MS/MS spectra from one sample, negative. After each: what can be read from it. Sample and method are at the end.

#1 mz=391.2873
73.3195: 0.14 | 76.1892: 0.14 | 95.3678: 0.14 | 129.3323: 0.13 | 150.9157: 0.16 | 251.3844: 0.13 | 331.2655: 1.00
Best ion formula, uncertain: C21H43O4S-. This scan alone may not settle the call. Estimated probability 0.70. Elutes at 12.5 min. Collision energy 30.
Fragment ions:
331.2655 C19H39O2S-

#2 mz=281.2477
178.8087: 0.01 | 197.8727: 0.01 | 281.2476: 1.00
Ion formula C18H33O2-; adduct and structure open. This scan alone may not settle the call. Elutes at 12.8 min. Collision energy 30.

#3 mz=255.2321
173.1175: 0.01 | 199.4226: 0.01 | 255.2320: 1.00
Best ion formula, uncertain: C16H31O2-. This scan alone may not settle the call. Elutes at 12.5 min. Collision energy 30.

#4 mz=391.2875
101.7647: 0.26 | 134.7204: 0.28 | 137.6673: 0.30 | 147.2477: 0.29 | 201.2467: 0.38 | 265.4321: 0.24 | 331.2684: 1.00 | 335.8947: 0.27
Best ion formula, uncertain: C21H43O4S-. This scan alone may not settle the call. Much of the strong signal is not assigned to this ion. Elutes at 12.8 min. Collision energy 30.

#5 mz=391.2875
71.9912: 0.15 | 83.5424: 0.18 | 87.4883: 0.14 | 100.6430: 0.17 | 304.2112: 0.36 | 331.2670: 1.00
Best ion formula, uncertain: C21H43O4S-. This scan alone may not settle the call. Elutes at 12.7 min. Collision energy 30.

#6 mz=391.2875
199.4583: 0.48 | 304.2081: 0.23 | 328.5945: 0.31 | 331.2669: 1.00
Best ion formula, uncertain: C21H43O4S-. This scan alone may not settle the call. Elutes at 12.8 min. Collision energy 30.

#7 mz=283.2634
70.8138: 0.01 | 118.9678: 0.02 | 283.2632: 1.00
Ion formula C18H35O2-; adduct and structure open. This scan alone may not settle the call. Elutes at 12.6 min. Collision energy 30.

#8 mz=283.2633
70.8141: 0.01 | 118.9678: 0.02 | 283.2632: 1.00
Ion formula C18H35O2-; adduct and structure open. This scan alone may not settle the call. Elutes at 12.3 min. Collision energy 30.

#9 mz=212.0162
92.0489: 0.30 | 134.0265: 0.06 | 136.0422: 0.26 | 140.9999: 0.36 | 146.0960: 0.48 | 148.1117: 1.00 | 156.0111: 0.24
No formula scored well. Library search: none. The spectrum may be mixed. Elutes at 12.7 min. Collision energy 30.

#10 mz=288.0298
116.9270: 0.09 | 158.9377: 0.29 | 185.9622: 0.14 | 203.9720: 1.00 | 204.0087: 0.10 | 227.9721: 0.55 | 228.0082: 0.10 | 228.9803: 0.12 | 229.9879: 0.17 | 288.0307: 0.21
Likely inorganic or metal-containing ion. Estimated probability 0.80. The spectrum may be mixed. Elutes at 12.7 min. Collision energy 30.

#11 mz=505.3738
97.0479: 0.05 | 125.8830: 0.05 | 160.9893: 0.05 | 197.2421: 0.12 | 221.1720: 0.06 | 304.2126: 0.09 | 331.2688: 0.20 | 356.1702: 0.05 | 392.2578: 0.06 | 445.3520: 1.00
Best ion formula, uncertain: C27H53O8-. This scan alone may not settle the call. Estimated probability 0.88. Elutes at 12.5 min. Collision energy 30.
Fragment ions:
445.3520 C25H49O6-

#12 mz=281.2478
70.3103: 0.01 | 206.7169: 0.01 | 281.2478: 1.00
Best ion formula, uncertain: C18H33O2-. This scan alone may not settle the call. Elutes at 12.8 min. Collision energy 30.

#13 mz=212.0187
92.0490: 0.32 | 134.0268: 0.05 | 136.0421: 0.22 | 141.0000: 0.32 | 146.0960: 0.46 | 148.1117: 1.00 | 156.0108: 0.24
No formula scored well. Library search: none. The spectrum may be mixed. Elutes at 12.8 min. Collision energy 30.

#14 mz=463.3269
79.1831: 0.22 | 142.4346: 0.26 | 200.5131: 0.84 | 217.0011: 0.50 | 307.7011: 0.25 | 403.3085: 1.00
Best ion formula, uncertain: C24H47O8-. This scan alone may not settle the call. Much of the strong signal is not assigned to this ion. Elutes at 12.6 min. Collision energy 30.

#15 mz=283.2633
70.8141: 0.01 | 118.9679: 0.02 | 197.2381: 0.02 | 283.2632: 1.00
Best ion formula, uncertain: C18H35O2-. Elutes at 12.4 min. Collision energy 30.

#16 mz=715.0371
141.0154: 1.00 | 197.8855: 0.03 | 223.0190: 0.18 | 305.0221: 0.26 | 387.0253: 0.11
Reads as salt cluster ion (C18H27O18Na8-). Estimated probability 0.65. Elutes at 12.7 min. Collision energy 30.

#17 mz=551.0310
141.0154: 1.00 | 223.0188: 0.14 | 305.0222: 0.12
Reads as salt cluster ion (C14H21O14Na6-). Estimated probability 0.94. Elutes at 12.7 min. Collision energy 30.

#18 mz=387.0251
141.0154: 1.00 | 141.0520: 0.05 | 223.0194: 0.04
Reads as salt cluster ion (C10H15O10Na4-). Estimated probability 0.79. Elutes at 12.7 min. Collision energy 30.

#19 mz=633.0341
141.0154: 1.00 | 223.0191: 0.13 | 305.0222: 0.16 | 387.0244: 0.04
Reads as salt cluster ion (C16H24O16Na7-). Estimated probability 0.73. Elutes at 12.7 min. Collision energy 30.

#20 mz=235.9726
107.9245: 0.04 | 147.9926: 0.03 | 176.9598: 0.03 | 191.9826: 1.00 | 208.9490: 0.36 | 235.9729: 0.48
Likely inorganic or metal-containing ion. Estimated probability 0.80. Elutes at 12.7 min. Collision energy 30.

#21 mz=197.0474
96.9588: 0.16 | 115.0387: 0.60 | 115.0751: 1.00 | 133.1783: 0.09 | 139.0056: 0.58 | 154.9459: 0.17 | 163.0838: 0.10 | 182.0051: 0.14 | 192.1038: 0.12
Tentative formulas, best first: C6H13O5S- (score 0.56, explains 63%). Top candidate: [M-H]- of C6H14O5S. If C6H13O5S-: assigned ions: 139.0056 C3H7O4S-, 115.0751 C6H11O2-, 115.0387 C5H7O3-, 96.9588 HO4S-. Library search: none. Elutes at 12.5 min. Collision energy 30.

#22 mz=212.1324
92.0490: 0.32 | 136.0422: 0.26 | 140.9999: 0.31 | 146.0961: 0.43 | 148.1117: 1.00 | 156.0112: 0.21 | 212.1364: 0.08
No formula scored well. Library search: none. The spectrum may be mixed. Elutes at 12.8 min. Collision energy 30.

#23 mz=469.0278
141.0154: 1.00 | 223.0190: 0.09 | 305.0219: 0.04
Reads as salt cluster ion (C12H18O12Na5-). Estimated probability 0.52. Elutes at 12.7 min. Collision energy 30.

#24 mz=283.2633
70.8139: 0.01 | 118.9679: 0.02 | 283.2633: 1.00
Ion formula C18H35O2-; adduct and structure open. This scan alone may not settle the call. Elutes at 12.5 min. Collision energy 30.

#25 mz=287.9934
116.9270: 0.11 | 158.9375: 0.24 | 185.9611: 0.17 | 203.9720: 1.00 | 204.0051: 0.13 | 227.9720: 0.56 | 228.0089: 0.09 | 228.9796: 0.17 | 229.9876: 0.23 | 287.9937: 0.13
Likely inorganic or metal-containing ion. Estimated probability 0.80. The spectrum may be mixed. Elutes at 12.6 min. Collision energy 30.

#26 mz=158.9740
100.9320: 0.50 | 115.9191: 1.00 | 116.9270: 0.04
Likely inorganic or metal-containing ion. Estimated probability 0.80. Elutes at 12.7 min. Collision energy 30.

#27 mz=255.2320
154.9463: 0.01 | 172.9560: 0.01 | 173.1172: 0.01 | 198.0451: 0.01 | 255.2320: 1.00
Best ion formula, uncertain: C16H31O2-. This scan alone may not settle the call. Elutes at 12.2 min. Collision energy 30.

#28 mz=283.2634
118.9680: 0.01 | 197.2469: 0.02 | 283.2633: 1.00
Ion formula C18H35O2-; adduct and structure open. This scan alone may not settle the call. Elutes at 12.4 min. Collision energy 30.

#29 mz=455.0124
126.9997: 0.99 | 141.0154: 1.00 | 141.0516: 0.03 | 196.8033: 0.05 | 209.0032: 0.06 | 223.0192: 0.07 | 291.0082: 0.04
Reads as magnesium adduct ion (MgC16H15O12S-). Estimated probability 0.65. Elutes at 12.7 min. Collision energy 30.

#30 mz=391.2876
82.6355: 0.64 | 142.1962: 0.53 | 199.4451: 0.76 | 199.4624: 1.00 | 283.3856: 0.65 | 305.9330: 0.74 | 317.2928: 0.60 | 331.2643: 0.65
Best ion formula, uncertain: C21H43O4S-. This scan alone may not settle the call. Much of the strong signal is not assigned to this ion. Elutes at 12.9 min. Collision energy 30.

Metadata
Organism: Homo sapiens
MS platform: Thermo Q Exactive Plus Orbitrap
Method: CSH, negative mode
Time: time point 11
Material: jejunum lumen supernatant
Sample: factor: Time point 11
Title: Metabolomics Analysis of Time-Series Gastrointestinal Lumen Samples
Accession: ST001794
